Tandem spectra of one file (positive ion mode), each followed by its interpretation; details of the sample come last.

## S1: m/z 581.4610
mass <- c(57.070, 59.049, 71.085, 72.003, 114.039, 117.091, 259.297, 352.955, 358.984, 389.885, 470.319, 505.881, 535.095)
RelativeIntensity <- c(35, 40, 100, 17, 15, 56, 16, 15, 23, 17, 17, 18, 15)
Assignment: Tentative composition C31H65O9+. Another ion of the same compound would help confirm this. tR 10.7 min.
Peak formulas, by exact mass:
m/z 117.091 C6H13O2+
m/z 71.085 C5H11+
m/z 59.049 C3H7O+
m/z 57.070 C4H9+

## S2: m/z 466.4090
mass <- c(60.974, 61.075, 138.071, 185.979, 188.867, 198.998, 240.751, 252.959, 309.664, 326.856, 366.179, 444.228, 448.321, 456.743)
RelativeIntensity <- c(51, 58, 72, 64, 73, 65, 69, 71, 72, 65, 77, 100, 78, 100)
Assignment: Ion formula C25H56NO6+; adduct and structure open. This scan alone may not settle the call. tR 10.9 min.

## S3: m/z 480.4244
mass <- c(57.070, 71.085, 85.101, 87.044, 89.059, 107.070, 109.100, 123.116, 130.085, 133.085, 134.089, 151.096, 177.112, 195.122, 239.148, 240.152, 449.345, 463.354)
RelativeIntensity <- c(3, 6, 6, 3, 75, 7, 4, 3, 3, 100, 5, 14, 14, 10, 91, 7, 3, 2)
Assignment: Tentatively 2-[2-[2-[2-(2-hexadecoxyethoxy)ethoxy]ethoxy]ethoxy]ethanol, CCCCCCCCCCCCCCCCOCCOCCOCCOCCOCCO or a related isomer (C26H54O6, [M+NH4]+). Likely class: Organooxygen compounds. tR 11.3 min.
Candidates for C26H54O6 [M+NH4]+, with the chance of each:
2-[2-[2-[2-(2-hexadecoxyethoxy)ethoxy]ethoxy]ethoxy]ethanol, CCCCCCCCCCCCCCCCOCCOCCOCCOCCOCCO: 0.54
CCCCCCCCCCCCCCC(C)OCCOCCOCCOCCOCCO (in silico): 0.04
something else: 0.42
Peak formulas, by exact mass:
m/z 239.148 C10H23O6+
m/z 195.122 C8H19O5+
m/z 151.096 C6H15O4+
m/z 109.100 C8H13+
m/z 107.070 C4H11O3+
m/z 85.101 C6H13+
m/z 71.085 C5H11+

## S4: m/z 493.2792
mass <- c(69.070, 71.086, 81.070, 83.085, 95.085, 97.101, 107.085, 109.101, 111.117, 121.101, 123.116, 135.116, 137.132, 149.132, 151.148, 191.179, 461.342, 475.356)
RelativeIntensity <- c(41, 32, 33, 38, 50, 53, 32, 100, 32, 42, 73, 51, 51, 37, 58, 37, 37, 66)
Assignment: Tentative composition C22H46NaO8S+. This scan alone may not settle the call. tR 11.3 min.
Peak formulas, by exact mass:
m/z 191.179 C14H23+
m/z 151.148 C11H19+
m/z 149.132 C11H17+
m/z 137.132 C10H17+
m/z 135.116 C10H15+
m/z 123.116 C9H15+
m/z 121.101 C9H13+
m/z 111.117 C8H15+
m/z 109.101 C8H13+
m/z 107.085 C8H11+
m/z 97.101 C7H13+
m/z 95.085 C7H11+
m/z 83.085 C6H11+
m/z 81.070 C6H9+
m/z 71.086 C5H11+
m/z 69.070 C5H9+

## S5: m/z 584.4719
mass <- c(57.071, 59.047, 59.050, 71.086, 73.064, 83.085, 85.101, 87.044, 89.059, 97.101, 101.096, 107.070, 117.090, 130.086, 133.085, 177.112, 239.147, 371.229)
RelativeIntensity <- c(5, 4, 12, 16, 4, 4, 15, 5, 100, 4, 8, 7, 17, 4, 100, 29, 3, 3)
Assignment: Tentatively CCCCCCCCCCCCCCOCCOCCOCCOCCOCCOCCOCCOCCO or a related isomer (C30H62O9, [M+NH4]+). Likely class: Organooxygen compounds. tR 10.6 min.
Candidates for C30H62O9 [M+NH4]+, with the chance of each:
CCCCCCCCCCCCCCOCCOCCOCCOCCOCCOCCOCCOCCO: 0.63
something else: 0.37
Peak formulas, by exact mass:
m/z 177.112 C8H17O4+
m/z 133.085 C6H13O3+
m/z 117.090 C6H13O2+
m/z 107.070 C4H11O3+
m/z 101.096 C6H13O+
m/z 89.059 C4H9O2+
m/z 87.044 C4H7O2+
m/z 85.101 C6H13+
m/z 83.085 C6H11+
m/z 71.086 C5H11+
m/z 59.050 C3H7O+
m/z 57.071 C4H9+

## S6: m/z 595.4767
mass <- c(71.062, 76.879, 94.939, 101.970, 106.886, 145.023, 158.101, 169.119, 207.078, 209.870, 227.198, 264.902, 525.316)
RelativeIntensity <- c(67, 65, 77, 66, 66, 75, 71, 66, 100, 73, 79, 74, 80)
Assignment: Tentative composition C32H67O9+. This scan alone may not settle the call. tR 10.9 min.

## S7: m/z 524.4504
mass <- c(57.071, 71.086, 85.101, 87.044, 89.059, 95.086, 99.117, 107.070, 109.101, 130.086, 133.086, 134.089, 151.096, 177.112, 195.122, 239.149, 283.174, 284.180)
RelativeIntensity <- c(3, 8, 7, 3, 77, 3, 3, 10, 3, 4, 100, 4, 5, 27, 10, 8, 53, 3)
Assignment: Tentatively CCCCCCCCCCCCCCCCOCCOCCOCCOCCOCCOCCO or a related isomer (C28H58O7, [M+NH4]+). Likely class: Organooxygen compounds. tR 11.4 min.
Candidates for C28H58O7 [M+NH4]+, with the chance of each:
CCCCCCCCCCCCCCCCOCCOCCOCCOCCOCCOCCO: 0.60
something else: 0.40
Peak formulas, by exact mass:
m/z 283.174 C12H27O7+
m/z 239.149 C10H23O6+
m/z 195.122 C8H19O5+
m/z 151.096 C6H15O4+
m/z 107.070 C4H11O3+
m/z 85.101 C6H13+
m/z 71.086 C5H11+

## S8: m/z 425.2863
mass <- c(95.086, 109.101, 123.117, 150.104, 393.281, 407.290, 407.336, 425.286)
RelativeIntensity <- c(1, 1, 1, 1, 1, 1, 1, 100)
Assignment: Tentative composition C22H42NaO6+. This scan alone may not settle the call. tR 10.6 min.

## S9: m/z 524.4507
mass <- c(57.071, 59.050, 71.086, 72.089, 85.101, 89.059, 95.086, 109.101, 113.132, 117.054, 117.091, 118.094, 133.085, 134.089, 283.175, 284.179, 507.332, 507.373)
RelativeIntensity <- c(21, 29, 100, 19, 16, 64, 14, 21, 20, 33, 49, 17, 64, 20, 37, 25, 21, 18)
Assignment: Tentatively CCCCCCCCCCCCCCCCOCCOCCOCCOCCOCCOCCO or a related isomer (C28H58O7, [M+NH4]+). tR 10.6 min.
Candidates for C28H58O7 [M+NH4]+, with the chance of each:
CCCCCCCCCCCCCCCCOCCOCCOCCOCCOCCOCCO: 0.23
CCCCCCCCOCCOCCOCCOCCOCCOCCOCCCCCCCC: 0.08
something else: 0.69
Peak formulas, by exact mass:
m/z 283.175 C12H27O7+
m/z 117.091 C6H13O2+
m/z 117.054 C5H9O3+
m/z 113.132 C8H17+
m/z 109.101 C8H13+
m/z 95.086 C7H11+
m/z 85.101 C6H13+
m/z 71.086 C5H11+
m/z 59.050 C3H7O+
m/z 57.071 C4H9+

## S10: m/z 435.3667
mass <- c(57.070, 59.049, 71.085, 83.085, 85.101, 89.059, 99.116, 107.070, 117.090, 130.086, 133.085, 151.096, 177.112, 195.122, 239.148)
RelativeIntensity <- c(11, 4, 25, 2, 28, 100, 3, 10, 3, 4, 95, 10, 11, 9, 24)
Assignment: Tentatively CCCCCCCCCCCCCCOCCOCCOCCOCCOCCO or a related isomer (C24H50O6, [M+H]+). Likely class: Organooxygen compounds. tR 10.6 min.
Candidates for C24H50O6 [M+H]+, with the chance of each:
CCCCCCCCCCCCCCOCCOCCOCCOCCOCCO: 0.53
something else: 0.47
Peak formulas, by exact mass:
m/z 239.148 C10H23O6+
m/z 195.122 C8H19O5+
m/z 151.096 C6H15O4+
m/z 107.070 C4H11O3+
m/z 85.101 C6H13+
m/z 71.085 C5H11+
m/z 57.070 C4H9+

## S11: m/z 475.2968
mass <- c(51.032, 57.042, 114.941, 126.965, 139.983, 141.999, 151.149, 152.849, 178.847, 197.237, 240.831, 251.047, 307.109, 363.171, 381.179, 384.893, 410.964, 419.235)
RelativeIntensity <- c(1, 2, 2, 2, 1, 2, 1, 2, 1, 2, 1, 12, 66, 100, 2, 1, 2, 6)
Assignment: [M+H]+ of C28H43O4P; best candidate, uncertain: bis(2,4-ditert-butylphenyl) hydrogen phosphate, CC(C)(C)c1ccc(OP(=O)(O)Oc2ccc(C(C)(C)C)cc2C(C)(C)C)c(C(C)(C)C)c1. Likely class: Organic phosphoric acids and derivatives. tR 12.0 min.
Candidates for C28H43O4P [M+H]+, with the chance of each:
bis(2,4-ditert-butylphenyl) hydrogen phosphate, CC(C)(C)c1ccc(OP(=O)(O)Oc2ccc(C(C)(C)C)cc2C(C)(C)C)c(C(C)(C)C)c1: 0.58
something else: 0.42
Peak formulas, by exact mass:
m/z 419.235 C24H36O4P+ (loss of C4H8)
m/z 363.171 C20H28O4P+
m/z 307.109 C16H20O4P+
m/z 251.047 C12H12O4P+

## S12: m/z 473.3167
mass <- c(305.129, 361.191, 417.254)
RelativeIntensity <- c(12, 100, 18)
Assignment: Tentative composition C29H46O3P+. Likely class: Benzene and substituted derivatives. tR 11.2 min.
Candidates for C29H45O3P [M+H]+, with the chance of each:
CC(C)(C)c1ccc(OP(C)(=O)Oc2ccc(C(C)(C)C)cc2C(C)(C)C)c(C(C)(C)C)c1: 0.30
bis(2,4-ditert-butylphenyl) methyl phosphite, COP(Oc1ccc(C(C)(C)C)cc1C(C)(C)C)Oc1ccc(C(C)(C)C)cc1C(C)(C)C: 0.11
Cc1cc(C(C)(C)C)c(OP(O)Oc2ccc(C(C)(C)C)cc2C(C)(C)C)c(C(C)(C)C)c1: 0.04
Cc1cc(C(C)(C)C)cc(C(C)(C)C)c1OP(O)Oc1ccc(C(C)(C)C)cc1C(C)(C)C: 0.03
something else: 0.52
Peak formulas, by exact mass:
m/z 417.254 C25H38O3P+ (loss of C4H8)
m/z 361.191 C21H30O3P+
m/z 305.129 C17H22O3P+

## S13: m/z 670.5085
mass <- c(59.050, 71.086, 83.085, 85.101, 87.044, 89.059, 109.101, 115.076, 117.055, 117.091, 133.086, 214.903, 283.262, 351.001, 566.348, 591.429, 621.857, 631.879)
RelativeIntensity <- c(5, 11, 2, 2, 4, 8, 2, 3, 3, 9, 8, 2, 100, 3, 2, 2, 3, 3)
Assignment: [M+NH4]+ of C34H68O11; probably CCCCCCCCCCCCCCCC(=O)OCCOCCOCCOCCOCCOCCOCCOCCOCCO or a near isomer. Likely class: Fatty Acyls. tR 10.8 min.
Candidates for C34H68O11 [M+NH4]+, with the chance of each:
CCCCCCCCCCCCCCCC(=O)OCCOCCOCCOCCOCCOCCOCCOCCOCCO: 0.71
something else: 0.29
Peak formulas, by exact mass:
m/z 283.262 C18H35O2+
m/z 133.086 C6H13O3+
m/z 117.091 C6H13O2+
m/z 89.059 C4H9O2+
m/z 71.086 C5H11+
m/z 59.050 C3H7O+

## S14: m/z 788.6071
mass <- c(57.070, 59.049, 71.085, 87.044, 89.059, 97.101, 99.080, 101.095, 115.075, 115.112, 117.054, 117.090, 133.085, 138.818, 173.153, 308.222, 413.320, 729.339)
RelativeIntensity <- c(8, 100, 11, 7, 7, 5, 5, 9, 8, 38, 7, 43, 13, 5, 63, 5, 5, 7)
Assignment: Ion C40H86NO13+, likely [M+NH4]+ of C40H82O13; structure open. Likely class: Organooxygen compounds. tR 10.7 min.
Candidates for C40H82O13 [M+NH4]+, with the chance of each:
CCCCOCC(C)OCC(C)OCC(C)OCC(C)OCC(C)OCC(C)OCC(C)OCC(C)OCC(C)OCC(C)OCC(C)OCC(C)O: 0.40
CCCCOC(C)COC(C)COC(C)COC(C)COC(C)COC(C)COC(C)COC(C)COC(C)COC(C)COC(C)COC(C)CO: 0.26
something else: 0.34
Peak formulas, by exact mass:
m/z 413.320 C31H41+
m/z 308.222 C18H30NO3+
m/z 173.153 C10H21O2+
m/z 133.085 C6H13O3+
m/z 117.090 C6H13O2+
m/z 117.054 C5H9O3+
m/z 115.112 C7H15O+
m/z 115.075 C6H11O2+
m/z 101.095 C6H13O+
m/z 99.080 C6H11O+
m/z 97.101 C7H13+
m/z 89.059 C4H9O2+
m/z 87.044 C4H7O2+
m/z 71.085 C5H11+
m/z 59.049 C3H7O+
m/z 57.070 C4H9+

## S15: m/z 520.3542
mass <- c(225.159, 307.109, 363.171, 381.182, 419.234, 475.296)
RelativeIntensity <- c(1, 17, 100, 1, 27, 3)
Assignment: [M+NH4]+ of C30H47O4P; best candidate, uncertain: bis(2,4-ditert-butylphenyl) ethyl phosphate, CCOP(=O)(Oc1ccc(C(C)(C)C)cc1C(C)(C)C)Oc1ccc(C(C)(C)C)cc1C(C)(C)C. tR 12.0 min.
Candidates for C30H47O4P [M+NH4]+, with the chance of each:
bis(2,4-ditert-butylphenyl) ethyl phosphate, CCOP(=O)(Oc1ccc(C(C)(C)C)cc1C(C)(C)C)Oc1ccc(C(C)(C)C)cc1C(C)(C)C: 0.63
something else: 0.37
Peak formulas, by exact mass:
m/z 419.234 C24H36O4P+
m/z 363.171 C20H28O4P+
m/z 307.109 C16H20O4P+

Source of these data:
Source given for the study: environmental samples
Instrument: LTQ Orbitrap Elite
This injection: material: sea spray aerosol on filter
Data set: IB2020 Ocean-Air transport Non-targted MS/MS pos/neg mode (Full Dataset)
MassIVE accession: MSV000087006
